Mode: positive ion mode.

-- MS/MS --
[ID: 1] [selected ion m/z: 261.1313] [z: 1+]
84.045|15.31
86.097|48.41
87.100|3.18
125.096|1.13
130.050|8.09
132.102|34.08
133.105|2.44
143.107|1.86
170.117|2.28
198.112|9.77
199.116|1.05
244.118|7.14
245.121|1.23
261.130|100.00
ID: Low-mass fragments fit 86.097 C5H12N+, 84.045 C4H6NO+. Commonly read as 86.097 (leucine or isoleucine immonium), 84.045 (glutamate or glutamine fragment), though other structures fit. Observed at 1.0 min.

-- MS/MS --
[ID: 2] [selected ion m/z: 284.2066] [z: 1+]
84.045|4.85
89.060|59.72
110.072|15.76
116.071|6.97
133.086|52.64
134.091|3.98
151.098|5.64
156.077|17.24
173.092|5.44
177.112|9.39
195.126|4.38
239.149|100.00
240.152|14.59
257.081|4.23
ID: Tentatively 3,6,9,12,15-Pentaoxaheptadecan-1-ol, CCOCCOCCOCCOCCOCCO (C12H26O6, [M+NH4]+). Class: Organooxygen compounds. (p = 0.52). Observed at 0.9 min.
Ranked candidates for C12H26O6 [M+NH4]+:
  3,6,9,12,15-Pentaoxaheptadecan-1-ol, CCOCCOCCOCCOCCOCCO, p=0.52
  not listed, p=0.48
Peak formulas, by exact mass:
  89.060: C4H9O2+
  133.086: C6H13O3+
  239.149: C10H23O6+ (C2H7N lost)

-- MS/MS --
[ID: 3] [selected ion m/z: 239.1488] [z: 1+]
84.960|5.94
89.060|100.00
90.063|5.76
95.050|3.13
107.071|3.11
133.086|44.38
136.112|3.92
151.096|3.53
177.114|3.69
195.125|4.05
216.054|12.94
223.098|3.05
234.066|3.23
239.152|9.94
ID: Tentatively pentaethylene glycol, OCCOCCOCCOCCOCCO (C10H22O6, [M+H]+). Class: Organooxygen compounds. (p = 0.52). Observed at 1.1 min.
Ranked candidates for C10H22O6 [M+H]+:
  pentaethylene glycol, OCCOCCOCCOCCOCCO, p=0.52
  not listed, p=0.48
Peak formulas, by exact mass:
  89.060: C4H9O2+
  133.086: C6H13O3+

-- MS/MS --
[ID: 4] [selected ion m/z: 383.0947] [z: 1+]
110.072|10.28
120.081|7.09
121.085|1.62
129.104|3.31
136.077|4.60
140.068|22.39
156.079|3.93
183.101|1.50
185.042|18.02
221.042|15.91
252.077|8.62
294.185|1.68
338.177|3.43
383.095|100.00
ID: Neutral losses: C6H10O5 to 221.042. Low-mass fragments fit 120.081 C8H10N+. Commonly read as 120.081 (phenylalanine immonium), though other structures fit. Observed at 1.0 min.

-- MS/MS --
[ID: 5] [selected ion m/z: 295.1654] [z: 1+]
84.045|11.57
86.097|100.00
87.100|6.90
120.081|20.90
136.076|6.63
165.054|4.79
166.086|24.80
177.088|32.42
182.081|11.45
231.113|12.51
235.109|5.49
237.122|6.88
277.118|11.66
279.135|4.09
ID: Tentatively H-Leu-Tyr-OH, CC(C)CC(N)C(=O)NC(Cc1ccc(O)cc1)C(=O)O or a related isomer (C15H22N2O4, [M+H]+). Class: Carboxylic acids and derivatives. (p = 0.54). Observed at 1.2 min.
Ranked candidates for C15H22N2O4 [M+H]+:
  H-Leu-Tyr-OH, CC(C)CC(N)C(=O)NC(Cc1ccc(O)cc1)C(=O)O, p=0.54
  Ile-Tyr, CCC(C)C(N)C(=O)NC(Cc1ccc(O)cc1)C(=O)O, p=0.11
  not listed, p=0.35
Peak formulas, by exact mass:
  84.045: C4H6NO+
  86.097: C5H12N+
  120.081: C8H10N+
  136.076: C8H10NO+
  165.054: C9H9O3+
  166.086: C9H12NO2+
  182.081: C9H12NO3+
  231.113: C13H15N2O2+ (C2H8O2 lost)
  279.135: C14H19N2O4+ (CH4 lost)

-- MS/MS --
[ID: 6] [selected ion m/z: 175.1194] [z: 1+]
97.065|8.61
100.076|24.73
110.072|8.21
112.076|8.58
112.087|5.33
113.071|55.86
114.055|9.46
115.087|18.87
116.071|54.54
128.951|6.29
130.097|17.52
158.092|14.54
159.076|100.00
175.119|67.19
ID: Ion formula C6H15N4O2+; adduct and structure open. (p = 0.92). Observed at 0.9 min.
Peak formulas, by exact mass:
  100.076: C5H10NO+ (CH5N3O lost)
  110.072: C5H8N3+ (CH7NO2 lost)
  112.087: C5H10N3+ (CH5NO2 lost)
  113.071: C5H9N2O+ (CH6N2O lost)
  114.055: C5H8NO2+ (CH7N3 lost)
  115.087: C5H11N2O+ (CH4N2O lost)
  116.071: C5H10NO2+ (CH5N3 lost)
  130.097: C5H12N3O+ (CH3NO lost)
  158.092: C6H12N3O2+ (NH3 lost)
  175.119: C6H15N4O2+ (precursor)

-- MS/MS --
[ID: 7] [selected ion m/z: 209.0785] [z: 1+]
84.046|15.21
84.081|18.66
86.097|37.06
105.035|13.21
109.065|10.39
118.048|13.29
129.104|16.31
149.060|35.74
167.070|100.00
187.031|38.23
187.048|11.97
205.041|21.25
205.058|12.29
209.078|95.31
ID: Low-mass fragments fit 109.065 C7H9O+. Observed at 0.9 min.

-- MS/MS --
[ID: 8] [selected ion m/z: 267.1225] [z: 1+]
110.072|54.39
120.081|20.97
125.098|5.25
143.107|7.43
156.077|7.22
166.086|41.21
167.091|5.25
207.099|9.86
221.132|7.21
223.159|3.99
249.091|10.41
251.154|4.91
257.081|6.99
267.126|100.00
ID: Low-mass fragments fit 143.107 C8H15O2+, 120.081 C8H10N+. Commonly read as 120.081 (phenylalanine immonium), though other structures fit. Observed at 1.0 min.

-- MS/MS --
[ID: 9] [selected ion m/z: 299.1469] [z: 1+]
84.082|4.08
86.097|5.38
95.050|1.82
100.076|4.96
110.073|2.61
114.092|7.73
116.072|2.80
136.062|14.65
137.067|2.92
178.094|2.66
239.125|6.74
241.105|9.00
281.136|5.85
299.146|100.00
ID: Neutral losses: H2O to 281.136. Ranked ion formulas (unconfirmed): C11H19N6O4+ 0.59. Top candidate: [M+H]+ of C11H18N6O4. Under C11H19N6O4+: fragments: 281.136 C11H17N6O3+, 241.105 C8H13N6O3+, 239.125 C9H15N6O2+, 136.062 C5H6N5+, 114.092 C6H12NO+, 100.076 C5H10NO+, 95.050 C6H7O+, 86.097 C5H12N+. Observed at 1.1 min.

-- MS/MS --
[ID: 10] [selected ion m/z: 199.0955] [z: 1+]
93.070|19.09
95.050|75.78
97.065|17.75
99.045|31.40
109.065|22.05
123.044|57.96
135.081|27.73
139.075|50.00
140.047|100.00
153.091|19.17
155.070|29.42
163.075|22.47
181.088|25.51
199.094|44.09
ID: Neutral losses: 2 H2O to 163.075, CH2O2 to 153.091, C2H4O2 to 139.075, CH2O2 + H2O to 135.081. Low-mass fragments fit 135.081 C9H11O+, 123.044 C7H7O2+, 109.065 C7H9O+, 99.045 C5H7O2+, 97.065 C6H9O+, 95.050 C6H7O+, 93.070 C7H9+. Observed at 0.9 min.

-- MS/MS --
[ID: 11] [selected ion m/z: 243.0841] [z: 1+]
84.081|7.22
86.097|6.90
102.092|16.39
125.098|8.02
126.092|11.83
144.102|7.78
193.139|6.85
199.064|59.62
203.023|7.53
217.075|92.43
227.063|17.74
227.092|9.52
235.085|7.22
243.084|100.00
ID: Low-mass fragments fit 84.081 C5H10N+. Observed at 1.0 min.

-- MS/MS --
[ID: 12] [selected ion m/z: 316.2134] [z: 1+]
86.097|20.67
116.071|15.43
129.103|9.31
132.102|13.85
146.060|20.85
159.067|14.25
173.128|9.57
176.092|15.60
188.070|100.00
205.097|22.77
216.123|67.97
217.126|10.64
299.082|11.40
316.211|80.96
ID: Ion formula C16H30NO5+; adduct and structure open. A better scan would help confirm this. Observed at 1.1 min.

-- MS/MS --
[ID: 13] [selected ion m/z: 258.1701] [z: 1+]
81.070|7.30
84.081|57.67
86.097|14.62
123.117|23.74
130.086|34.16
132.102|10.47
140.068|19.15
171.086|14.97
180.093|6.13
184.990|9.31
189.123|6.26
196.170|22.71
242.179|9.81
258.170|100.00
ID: Best ion formula, uncertain: C13H24NO4+. (p = 0.59). Observed at 0.9 min.
Peak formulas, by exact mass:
  81.070: C6H9+
  84.081: C5H10N+
  86.097: C5H12N+
  123.117: C9H15+
  130.086: C6H12NO2+
  132.102: C6H14NO2+
  196.170: C12H22NO+ (CH2O3 lost)
  258.170: C13H24NO4+ (precursor)

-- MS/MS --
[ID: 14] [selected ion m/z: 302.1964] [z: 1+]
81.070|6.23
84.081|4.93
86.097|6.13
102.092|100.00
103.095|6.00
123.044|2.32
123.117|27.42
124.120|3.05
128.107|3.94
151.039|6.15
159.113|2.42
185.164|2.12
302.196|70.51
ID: Tentatively CC1(C)CC(OC(=O)CCC(=O)O)CC(C)(C)N1CCO (C15H27NO5, [M+H]+). (p = 0.64). Observed at 0.8 min.
Ranked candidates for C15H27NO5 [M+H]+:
  CC1(C)CC(OC(=O)CCC(=O)O)CC(C)(C)N1CCO, p=0.64
  CC1(C)CC(O)CC(C)(C)N1CCOC(=O)CCC(=O)O, p=0.05
  CCON1C(C)(C)CC(OC(=O)CCC(=O)O)CC1(C)C, p=0.04
  CC(O)N1C(C)(C)CC(OC(=O)CCC(=O)O)CC1(C)C, p=0.03
  not listed, p=0.24
Peak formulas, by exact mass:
  81.070: C6H9+
  84.081: C5H10N+
  86.097: C5H12N+
  102.092: C5H12NO+
  123.117: C9H15+
  151.039: C8H7O3+
  302.196: C15H28NO5+ (precursor)

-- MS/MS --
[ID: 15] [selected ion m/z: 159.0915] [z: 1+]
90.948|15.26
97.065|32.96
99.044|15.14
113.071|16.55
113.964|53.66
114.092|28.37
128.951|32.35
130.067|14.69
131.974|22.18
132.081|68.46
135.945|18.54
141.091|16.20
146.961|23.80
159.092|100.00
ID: C10H11N2+; most likely C10H10N2 as [M+H]+. No structure assigned. Much of the strong signal is not assigned to this ion. Observed at 1.0 min.

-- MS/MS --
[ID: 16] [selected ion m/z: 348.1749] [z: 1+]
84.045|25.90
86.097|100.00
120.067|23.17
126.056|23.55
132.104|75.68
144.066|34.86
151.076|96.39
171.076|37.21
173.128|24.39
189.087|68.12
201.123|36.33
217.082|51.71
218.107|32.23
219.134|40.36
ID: Low-mass fragments fit 171.076 C7H11N2O3+, 144.066 C6H10NO3+, 86.097 C5H12N+, 84.045 C4H6NO+. Commonly read as 86.097 (leucine or isoleucine immonium), 84.045 (glutamate or glutamine fragment), though other structures fit. Observed at 0.9 min.

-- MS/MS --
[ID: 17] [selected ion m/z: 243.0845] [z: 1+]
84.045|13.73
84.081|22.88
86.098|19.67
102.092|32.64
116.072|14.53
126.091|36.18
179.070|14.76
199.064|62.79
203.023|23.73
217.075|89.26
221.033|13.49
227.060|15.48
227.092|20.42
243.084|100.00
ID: Low-mass fragments fit 84.081 C5H10N+, 84.045 C4H6NO+. Commonly read as 84.081 (lysine or pipecolate immonium), 84.045 (glutamate or glutamine fragment), though other structures fit. Observed at 0.9 min.

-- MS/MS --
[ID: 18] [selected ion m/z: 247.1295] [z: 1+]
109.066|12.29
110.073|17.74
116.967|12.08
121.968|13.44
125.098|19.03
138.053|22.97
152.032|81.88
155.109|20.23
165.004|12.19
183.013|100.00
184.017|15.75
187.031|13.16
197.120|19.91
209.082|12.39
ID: Ion formula C10H19N2O5+; adduct and structure open. A better scan would help confirm this. Much of the strong signal is not assigned to this ion. Observed at 0.9 min.

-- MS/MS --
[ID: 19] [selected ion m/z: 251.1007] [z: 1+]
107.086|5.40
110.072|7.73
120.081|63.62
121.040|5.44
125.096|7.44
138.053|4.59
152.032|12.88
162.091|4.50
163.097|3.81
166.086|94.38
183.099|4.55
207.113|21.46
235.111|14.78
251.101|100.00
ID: C10H16N2NaO4+; most likely C10H16N2O4 as [M+Na]+. No structure assigned. A better scan would help confirm this. (p = 0.71). Observed at 1.0 min.
Ranked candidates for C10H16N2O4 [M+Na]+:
  Pyroglutamylvaline, CC(C)C(NC(=O)C1CCC(=O)N1)C(=O)O, p=0.23
  not listed, p=0.77
Peak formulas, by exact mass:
  107.086: C8H11+
  120.081: C8H10N+
  121.040: C6H5N2O+
  138.053: C5H9NNaO2+
  152.032: C5H7NNaO3+ (C5H9NO lost)
  162.091: C10H12NO+ (H4NNaO3 lost)
  163.097: C7H15O4+ (C3HN2Na lost)
  166.086: C9H12NO2+ (CH4NNaO2 lost)
  183.099: C8H16NaO3+ (C2N2O lost)
  251.101: C10H16N2NaO4+ (precursor)

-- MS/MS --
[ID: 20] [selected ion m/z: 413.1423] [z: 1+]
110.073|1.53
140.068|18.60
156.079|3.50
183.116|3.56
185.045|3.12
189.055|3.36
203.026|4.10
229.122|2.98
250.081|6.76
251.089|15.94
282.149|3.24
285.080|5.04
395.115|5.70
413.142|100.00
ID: C17H26NaO10+; most likely C17H26O10 as [M+Na]+. No structure assigned. Observed at 0.9 min.

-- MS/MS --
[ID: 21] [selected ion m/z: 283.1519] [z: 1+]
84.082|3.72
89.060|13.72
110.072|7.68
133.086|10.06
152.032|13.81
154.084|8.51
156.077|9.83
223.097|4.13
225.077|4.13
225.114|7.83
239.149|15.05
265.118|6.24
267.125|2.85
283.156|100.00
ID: Low-mass fragments fit 156.077 C6H10N3O2+, 133.086 C6H13O3+, 89.060 C4H9O2+. Commonly read as 133.086 (polyethylene glycol unit), 89.060 (polyethylene glycol unit), though other structures fit. Observed at 1.2 min.

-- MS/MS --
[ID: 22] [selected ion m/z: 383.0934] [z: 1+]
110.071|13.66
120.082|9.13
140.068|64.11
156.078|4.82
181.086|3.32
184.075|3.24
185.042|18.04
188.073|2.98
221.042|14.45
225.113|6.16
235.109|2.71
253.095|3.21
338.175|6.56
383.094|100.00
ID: Neutral losses: C6H10O5 to 221.042. Low-mass fragments fit 110.071 C5H8N3+. Commonly read as 110.071 (histidine immonium), though other structures fit. Observed at 1.1 min.

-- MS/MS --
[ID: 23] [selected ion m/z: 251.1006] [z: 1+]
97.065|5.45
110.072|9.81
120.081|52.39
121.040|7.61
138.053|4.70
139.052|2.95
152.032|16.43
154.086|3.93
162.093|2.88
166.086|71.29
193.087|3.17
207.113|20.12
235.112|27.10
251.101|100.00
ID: Best ion formula, uncertain: C10H16N2NaO4+. A better scan would help confirm this. (p = 0.70). Observed at 0.9 min.
Ranked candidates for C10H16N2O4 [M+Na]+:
  3-(3,6-dioxo-5-propan-2-ylpiperazin-2-yl)propanoic acid, CC(C)C1NC(=O)C(CCC(=O)O)NC1=O, p=0.23
  not listed, p=0.77
Peak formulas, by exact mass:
  97.065: C6H9O+
  120.081: C8H10N+
  121.040: C6H5N2O+
  138.053: C5H9NNaO2+
  152.032: C5H7NNaO3+ (C5H9NO lost)
  154.086: C8H12NO2+ (C2H4NNaO2 lost)
  166.086: C9H12NO2+ (CH4NNaO2 lost)
  251.101: C10H16N2NaO4+ (precursor)

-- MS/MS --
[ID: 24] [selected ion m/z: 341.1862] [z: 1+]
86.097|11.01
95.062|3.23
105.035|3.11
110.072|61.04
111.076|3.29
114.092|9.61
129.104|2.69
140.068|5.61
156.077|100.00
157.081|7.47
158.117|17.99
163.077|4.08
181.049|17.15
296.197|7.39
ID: Low-mass fragments fit 114.092 C6H12NO+, 86.097 C5H12N+. Observed at 1.1 min.

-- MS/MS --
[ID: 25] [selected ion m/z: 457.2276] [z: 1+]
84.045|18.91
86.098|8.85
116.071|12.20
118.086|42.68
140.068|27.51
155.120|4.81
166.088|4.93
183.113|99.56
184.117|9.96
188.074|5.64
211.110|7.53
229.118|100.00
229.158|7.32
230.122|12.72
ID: Best ion formula, uncertain: C20H33N4O8+. Class: Carboxylic acids and derivatives. (p = 0.79). Observed at 1.0 min.
Peak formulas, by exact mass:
  84.045: C4H6NO+
  116.071: C5H10NO2+
  118.086: C5H12NO2+
  183.113: C9H15N2O2+
  229.118: C10H17N2O4+
  229.158: C16H21O+

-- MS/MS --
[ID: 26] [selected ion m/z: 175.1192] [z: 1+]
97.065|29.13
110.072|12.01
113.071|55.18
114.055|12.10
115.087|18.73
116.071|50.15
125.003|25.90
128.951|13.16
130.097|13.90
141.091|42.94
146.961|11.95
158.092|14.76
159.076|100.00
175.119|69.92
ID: C6H15N4O2+; most likely C6H14N4O2 as [M+H]+. No structure assigned. Observed at 1.2 min.

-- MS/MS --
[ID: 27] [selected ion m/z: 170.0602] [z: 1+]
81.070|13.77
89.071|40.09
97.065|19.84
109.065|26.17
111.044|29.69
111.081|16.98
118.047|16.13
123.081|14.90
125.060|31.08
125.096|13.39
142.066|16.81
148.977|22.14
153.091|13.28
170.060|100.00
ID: Ion formula C11H8NO+; adduct and structure open. This ion alone may not settle the call. Much of the strong signal is not assigned to this ion. Observed at 1.0 min.

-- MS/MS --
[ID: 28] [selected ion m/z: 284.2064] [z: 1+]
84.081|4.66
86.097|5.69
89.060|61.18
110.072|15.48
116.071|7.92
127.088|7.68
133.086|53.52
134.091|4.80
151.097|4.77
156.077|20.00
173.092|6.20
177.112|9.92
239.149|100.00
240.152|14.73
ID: Tentatively 3,6,9,12,15-Pentaoxaheptadecan-1-ol, CCOCCOCCOCCOCCOCCO (C12H26O6, [M+NH4]+). Class: Organooxygen compounds. (p = 0.52). Observed at 1.0 min.
Ranked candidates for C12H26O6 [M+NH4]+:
  3,6,9,12,15-Pentaoxaheptadecan-1-ol, CCOCCOCCOCCOCCOCCO, p=0.52
  not listed, p=0.48
Peak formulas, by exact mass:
  89.060: C4H9O2+
  133.086: C6H13O3+
  151.097: C6H15O4+
  239.149: C10H23O6+ (C2H7N lost)

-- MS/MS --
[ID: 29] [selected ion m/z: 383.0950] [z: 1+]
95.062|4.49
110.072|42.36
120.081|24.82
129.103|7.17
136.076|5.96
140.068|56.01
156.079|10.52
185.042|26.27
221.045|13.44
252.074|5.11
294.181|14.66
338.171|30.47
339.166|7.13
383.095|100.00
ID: Low-mass fragments fit 136.076 C8H10NO+, 129.103 C6H13N2O+, 120.081 C8H10N+. Commonly read as 120.081 (phenylalanine immonium), though other structures fit. Observed at 0.9 min.

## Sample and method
Species: Homo sapiens
Mass spectrometer: Q Exactive
Preparation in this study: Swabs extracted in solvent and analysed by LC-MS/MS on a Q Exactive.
Area: right
Material: skin swab
Title: MS Group 3 through 3
Repository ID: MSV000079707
